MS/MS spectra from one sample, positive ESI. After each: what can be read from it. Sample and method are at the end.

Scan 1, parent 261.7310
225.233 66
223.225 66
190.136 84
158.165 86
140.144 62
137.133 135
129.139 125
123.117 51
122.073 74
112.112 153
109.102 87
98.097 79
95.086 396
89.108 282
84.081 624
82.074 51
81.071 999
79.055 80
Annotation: No confident formula. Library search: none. Elutes at 523 s.

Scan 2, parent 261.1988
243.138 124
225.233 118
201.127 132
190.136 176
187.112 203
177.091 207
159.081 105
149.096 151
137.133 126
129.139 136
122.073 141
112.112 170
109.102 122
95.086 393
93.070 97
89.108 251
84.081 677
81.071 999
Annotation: Low-mass fragments fit 129.139 C7H17N2+, 112.112 C7H14N+, 89.108 C4H13N2+, 84.081 C5H10N+, 81.071 C6H9+. Commonly read as 84.081 (lysine or pipecolate immonium), though other structures fit. No confident formula. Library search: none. Elutes at 525 s.

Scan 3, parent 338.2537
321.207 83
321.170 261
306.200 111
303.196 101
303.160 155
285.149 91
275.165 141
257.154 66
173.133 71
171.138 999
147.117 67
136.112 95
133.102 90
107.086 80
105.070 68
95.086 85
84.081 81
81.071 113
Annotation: Best ion formula, uncertain: C16H36NO6+. Elutes at 527 s.
Peaks:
m/z 81.071 C6H9+
m/z 95.086 C7H11+
m/z 105.070 C8H9+
m/z 107.086 C8H11+
m/z 147.117 C11H15+ (loss of C5H21NO6)
m/z 171.138 C10H19O2+ (loss of C6H17NO4)
m/z 173.133 C13H17+ (loss of C3H19NO6)

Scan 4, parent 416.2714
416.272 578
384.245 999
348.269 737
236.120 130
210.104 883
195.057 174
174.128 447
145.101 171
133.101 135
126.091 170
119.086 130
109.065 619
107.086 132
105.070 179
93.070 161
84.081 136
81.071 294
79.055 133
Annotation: Best ion formula, uncertain: C26H39ClNO+. Elutes at 532 s.
Peaks:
m/z 79.055 C6H7+
m/z 81.071 C6H9+
m/z 84.081 C5H10N+
m/z 93.070 C7H9+
m/z 105.070 C8H9+
m/z 107.086 C8H11+
m/z 109.065 C7H9O+
m/z 119.086 C9H11+
m/z 126.091 C7H12NO+
m/z 145.101 C11H13+
m/z 174.128 C12H16N+
m/z 195.057 C11H12ClO+
m/z 210.104 C12H17ClN+
m/z 236.120 C14H19ClN+ (loss of C12H20O)
m/z 348.269 C25H34N+ (loss of CH5ClO)
m/z 384.245 C25H35ClN+ (loss of CH4O)
m/z 416.272 C26H39ClNO+ precursor

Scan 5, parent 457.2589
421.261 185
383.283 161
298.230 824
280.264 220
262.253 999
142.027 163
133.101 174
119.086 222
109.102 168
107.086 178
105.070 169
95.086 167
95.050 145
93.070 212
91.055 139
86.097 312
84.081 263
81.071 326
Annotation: Low-mass fragments fit 119.086 C9H11+, 109.102 C8H13+, 107.086 C8H11+, 105.070 C8H9+, 95.086 C7H11+, 95.050 C6H7O+, 93.070 C7H9+, 91.055 C7H7+, 86.097 C5H12N+, 84.081 C5H10N+. Commonly read as 86.097 (leucine or isoleucine immonium), 84.081 (lysine or pipecolate immonium), though other structures fit. No confident formula. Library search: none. Elutes at 534 s.

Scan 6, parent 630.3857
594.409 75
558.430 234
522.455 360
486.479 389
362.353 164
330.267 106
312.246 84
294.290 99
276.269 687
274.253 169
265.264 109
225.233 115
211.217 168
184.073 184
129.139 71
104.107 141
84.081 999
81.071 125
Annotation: Low-mass fragments fit 129.139 C7H17N2+, 104.107 C5H14NO+, 84.081 C5H10N+, 81.071 C6H9+. Commonly read as 84.081 (lysine or pipecolate immonium), though other structures fit. No confident formula. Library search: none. Elutes at 536 s.

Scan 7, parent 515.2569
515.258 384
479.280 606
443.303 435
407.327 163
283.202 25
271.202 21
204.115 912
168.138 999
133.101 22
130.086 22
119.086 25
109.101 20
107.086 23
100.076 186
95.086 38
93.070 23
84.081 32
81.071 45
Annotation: Precursor loses HCl to 479.280. Low-mass fragments fit 168.138 C10H18NO+, 100.076 C5H10NO+. Ranked ion formulas (unconfirmed): C31H36ClN4O+, score 0.12. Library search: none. Elutes at 537 s.

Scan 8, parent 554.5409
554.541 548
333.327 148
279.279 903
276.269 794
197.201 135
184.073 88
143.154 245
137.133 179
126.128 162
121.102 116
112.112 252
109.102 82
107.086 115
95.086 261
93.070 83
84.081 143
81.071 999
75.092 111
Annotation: Best ion formula, uncertain: C37H68N3+. Elutes at 539 s.
Peaks:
m/z 75.092 C3H11N2+
m/z 81.071 C6H9+
m/z 84.081 C5H10N+
m/z 93.070 C7H9+
m/z 95.086 C7H11+
m/z 107.086 C8H11+
m/z 109.102 C8H13+
m/z 112.112 C7H14N+
m/z 126.128 C8H16N+
m/z 137.133 C10H17+
m/z 143.154 C8H19N2+
m/z 197.201 C12H25N2+
m/z 276.269 C19H34N+
m/z 279.279 C18H35N2+
m/z 333.327 C22H41N2+
m/z 554.541 C37H68N3+ precursor

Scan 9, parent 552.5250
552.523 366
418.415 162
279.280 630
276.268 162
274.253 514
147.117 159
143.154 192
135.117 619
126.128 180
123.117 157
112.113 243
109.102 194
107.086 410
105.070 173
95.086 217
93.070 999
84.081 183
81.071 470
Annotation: Ranked ion formulas (unconfirmed): C37H66N3+, score 0.54. Assuming C37H66N3+: fragment formulas: 279.280 C18H35N2+, 274.253 C19H32N+, 147.117 C11H15+, 143.154 C8H19N2+, 135.117 C10H15+, 126.128 C8H16N+, 123.117 C9H15+, 112.113 C7H14N+, 109.102 C8H13+, 107.086 C8H11+, 105.070 C8H9+, 95.086 C7H11+, 93.070 C7H9+, 84.081 C5H10N+, 81.071 C6H9+. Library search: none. Elutes at 541 s.

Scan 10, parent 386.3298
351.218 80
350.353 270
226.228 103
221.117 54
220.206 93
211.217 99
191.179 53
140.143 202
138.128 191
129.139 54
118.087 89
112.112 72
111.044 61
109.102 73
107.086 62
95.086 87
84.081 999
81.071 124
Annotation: Precursor loses HCl to 350.353. Low-mass fragments fit 140.143 C9H18N+, 138.128 C9H16N+, 129.139 C7H17N2+, 118.087 C5H12NO2+, 112.112 C7H14N+, 111.044 C6H7O2+, 109.102 C8H13+, 107.086 C8H11+, 95.086 C7H11+, 84.081 C5H10N+, 81.071 C6H9+. Commonly read as 84.081 (lysine or pipecolate immonium), though other structures fit. No confident formula. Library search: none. Elutes at 542 s.

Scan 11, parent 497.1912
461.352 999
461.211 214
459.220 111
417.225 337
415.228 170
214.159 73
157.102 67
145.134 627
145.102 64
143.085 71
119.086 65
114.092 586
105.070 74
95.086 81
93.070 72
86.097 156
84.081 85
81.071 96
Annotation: Precursor loses HPO3 to 417.225. Low-mass fragments fit 157.102 C12H13+, 145.134 C7H17N2O+, 145.102 C11H13+, 143.085 C11H11+, 119.086 C9H11+, 114.092 C6H12NO+, 105.070 C8H9+, 95.086 C7H11+, 93.070 C7H9+, 86.097 C5H12N+, 84.081 C5H10N+, 81.071 C6H9+. No confident formula. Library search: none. Elutes at 548 s.

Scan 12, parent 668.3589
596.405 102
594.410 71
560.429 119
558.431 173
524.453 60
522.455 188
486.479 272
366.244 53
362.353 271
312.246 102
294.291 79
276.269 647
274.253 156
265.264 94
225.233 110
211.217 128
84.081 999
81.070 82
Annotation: Low-mass fragments fit 84.081 C5H10N+, 81.070 C6H9+. Commonly read as 84.081 (lysine or pipecolate immonium), though other structures fit. No confident formula. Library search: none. Elutes at 550 s.

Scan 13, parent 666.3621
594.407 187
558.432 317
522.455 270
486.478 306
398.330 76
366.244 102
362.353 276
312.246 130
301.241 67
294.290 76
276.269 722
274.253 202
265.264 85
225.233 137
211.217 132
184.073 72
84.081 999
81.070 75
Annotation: Low-mass fragments fit 84.081 C5H10N+, 81.070 C6H9+. Commonly read as 84.081 (lysine or pipecolate immonium), though other structures fit. No confident formula. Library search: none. Elutes at 555 s.

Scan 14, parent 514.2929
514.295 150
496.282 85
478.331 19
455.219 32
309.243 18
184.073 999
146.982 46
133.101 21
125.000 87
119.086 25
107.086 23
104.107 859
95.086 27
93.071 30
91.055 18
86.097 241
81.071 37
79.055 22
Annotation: Probably LPC 18:5, C26H44NO7P, as [M+H]+. Elutes at 564 s.
Peaks:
m/z 86.097 C5H12N+
m/z 104.107 C5H14NO+
m/z 125.000 C2H6O4P+
m/z 184.073 C5H15NO4P+
m/z 496.282 C26H43NO6P+ (loss of H2O)
m/z 514.295 C26H45NO7P+ precursor

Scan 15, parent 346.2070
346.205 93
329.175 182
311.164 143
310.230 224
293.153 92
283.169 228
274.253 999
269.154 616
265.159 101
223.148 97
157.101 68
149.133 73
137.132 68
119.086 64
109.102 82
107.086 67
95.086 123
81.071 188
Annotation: Low-mass fragments fit 137.132 C10H17+, 119.086 C9H11+, 109.102 C8H13+, 107.086 C8H11+, 95.086 C7H11+, 81.071 C6H9+. No confident formula. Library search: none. Elutes at 567 s.

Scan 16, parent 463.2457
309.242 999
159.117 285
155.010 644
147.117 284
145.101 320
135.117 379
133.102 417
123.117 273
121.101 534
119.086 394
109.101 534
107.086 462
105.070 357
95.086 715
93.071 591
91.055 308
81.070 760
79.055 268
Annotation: Best ion formula, uncertain: C22H40O8P+. Elutes at 579 s.
Peaks:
m/z 79.055 C6H7+
m/z 81.070 C6H9+
m/z 91.055 C7H7+
m/z 93.071 C7H9+
m/z 95.086 C7H11+
m/z 105.070 C8H9+
m/z 107.086 C8H11+
m/z 109.101 C8H13+
m/z 119.086 C9H11+
m/z 123.117 C9H15+
m/z 135.117 C10H15+
m/z 145.101 C11H13+
m/z 147.117 C11H15+
m/z 155.010 C3H8O5P+
m/z 159.117 C12H15+

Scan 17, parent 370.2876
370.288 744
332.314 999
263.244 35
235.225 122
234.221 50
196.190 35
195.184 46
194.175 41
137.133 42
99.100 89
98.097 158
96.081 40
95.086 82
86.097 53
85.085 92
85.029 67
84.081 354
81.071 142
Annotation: Low-mass fragments fit 98.097 C6H12N+, 95.086 C7H11+, 86.097 C5H12N+, 85.029 C4H5O2+, 84.081 C5H10N+, 81.071 C6H9+. Commonly read as 84.081 (lysine or pipecolate immonium), though other structures fit. No confident formula. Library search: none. Elutes at 582 s.

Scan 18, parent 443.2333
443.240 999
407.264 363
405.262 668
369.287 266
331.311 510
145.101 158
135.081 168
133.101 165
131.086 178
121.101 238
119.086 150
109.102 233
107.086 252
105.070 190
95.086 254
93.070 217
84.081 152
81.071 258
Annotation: Low-mass fragments fit 145.101 C11H13+, 135.081 C9H11O+, 131.086 C10H11+, 119.086 C9H11+, 109.102 C8H13+, 107.086 C8H11+, 105.070 C8H9+, 95.086 C7H11+, 93.070 C7H9+, 84.081 C5H10N+, 81.071 C6H9+. Commonly read as 84.081 (lysine or pipecolate immonium), though other structures fit. No confident formula. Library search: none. Elutes at 588 s.

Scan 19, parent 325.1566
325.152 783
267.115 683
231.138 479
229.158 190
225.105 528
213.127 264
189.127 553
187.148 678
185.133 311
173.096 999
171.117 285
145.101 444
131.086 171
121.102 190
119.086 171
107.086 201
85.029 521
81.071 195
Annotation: Low-mass fragments fit 171.117 C13H15+, 145.101 C11H13+, 131.086 C10H11+, 119.086 C9H11+, 107.086 C8H11+, 85.029 C4H5O2+, 81.071 C6H9+. Ranked ion formulas (unconfirmed): C18H26ClO3+, score 0.14. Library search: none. Elutes at 595 s.

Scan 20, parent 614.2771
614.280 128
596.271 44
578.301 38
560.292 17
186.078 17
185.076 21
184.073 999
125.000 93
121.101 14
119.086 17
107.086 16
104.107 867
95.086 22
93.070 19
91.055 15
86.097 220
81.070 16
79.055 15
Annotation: Low-mass fragments fit 104.107 C5H14NO+, 86.097 C5H12N+. Commonly read as 104.107 (choline), though other structures fit. No confident formula. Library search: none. Elutes at 599 s.

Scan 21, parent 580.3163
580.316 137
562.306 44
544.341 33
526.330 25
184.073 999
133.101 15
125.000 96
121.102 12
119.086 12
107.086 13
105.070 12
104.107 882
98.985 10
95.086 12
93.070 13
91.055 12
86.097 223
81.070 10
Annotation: Low-mass fragments fit 104.107 C5H14NO+, 86.097 C5H12N+. Commonly read as 104.107 (choline), though other structures fit. No confident formula. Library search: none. Elutes at 608 s.

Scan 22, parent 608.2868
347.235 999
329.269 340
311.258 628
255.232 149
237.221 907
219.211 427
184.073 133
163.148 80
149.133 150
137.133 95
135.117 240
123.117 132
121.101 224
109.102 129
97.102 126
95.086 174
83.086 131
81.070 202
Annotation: Low-mass fragments fit 163.148 C12H19+, 149.133 C11H17+, 137.133 C10H17+, 135.117 C10H15+, 123.117 C9H15+, 109.102 C8H13+, 97.102 C7H13+, 95.086 C7H11+, 83.086 C6H11+, 81.070 C6H9+. No confident formula. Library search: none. Elutes at 609 s.

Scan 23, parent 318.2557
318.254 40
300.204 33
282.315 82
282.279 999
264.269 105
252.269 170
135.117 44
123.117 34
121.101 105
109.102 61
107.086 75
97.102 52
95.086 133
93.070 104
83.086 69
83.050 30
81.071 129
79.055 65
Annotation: Best ion formula, uncertain: C18H37ClNO+. Elutes at 611 s.
Peaks:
m/z 79.055 C6H7+
m/z 81.071 C6H9+
m/z 83.086 C6H11+
m/z 93.070 C7H9+
m/z 95.086 C7H11+
m/z 97.102 C7H13+
m/z 107.086 C8H11+
m/z 109.102 C8H13+
m/z 135.117 C10H15+ (loss of C8H22ClNO)
m/z 252.269 C17H34N+ (loss of CH3ClO)
m/z 264.269 C18H34N+ (loss of H3ClO)
m/z 282.279 C18H36NO+ (loss of HCl)
m/z 318.254 C18H37ClNO+ precursor

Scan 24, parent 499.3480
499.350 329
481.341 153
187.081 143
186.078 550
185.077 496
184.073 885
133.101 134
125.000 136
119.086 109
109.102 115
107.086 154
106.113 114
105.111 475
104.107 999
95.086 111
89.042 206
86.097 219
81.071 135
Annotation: Low-mass fragments fit 119.086 C9H11+, 109.102 C8H13+, 107.086 C8H11+, 104.107 C5H14NO+, 95.086 C7H11+, 86.097 C5H12N+, 81.071 C6H9+. Commonly read as 104.107 (choline), though other structures fit. No confident formula. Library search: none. Elutes at 615 s.

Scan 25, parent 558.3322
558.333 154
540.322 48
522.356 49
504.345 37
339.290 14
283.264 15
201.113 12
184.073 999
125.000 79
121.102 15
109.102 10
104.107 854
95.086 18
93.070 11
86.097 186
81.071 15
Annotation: Best ion formula, uncertain: C26H54ClNO7P+. Elutes at 626 s.
Peaks:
m/z 86.097 C5H12N+
m/z 104.107 C5H14NO+
m/z 522.356 C26H53NO7P+ (loss of HCl)
m/z 540.322 C26H52ClNO6P+ (loss of H2O)
m/z 558.333 C26H54ClNO7P+ precursor

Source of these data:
Source given for the study: environmental samples
Acquired on: Q Exactive
Preparation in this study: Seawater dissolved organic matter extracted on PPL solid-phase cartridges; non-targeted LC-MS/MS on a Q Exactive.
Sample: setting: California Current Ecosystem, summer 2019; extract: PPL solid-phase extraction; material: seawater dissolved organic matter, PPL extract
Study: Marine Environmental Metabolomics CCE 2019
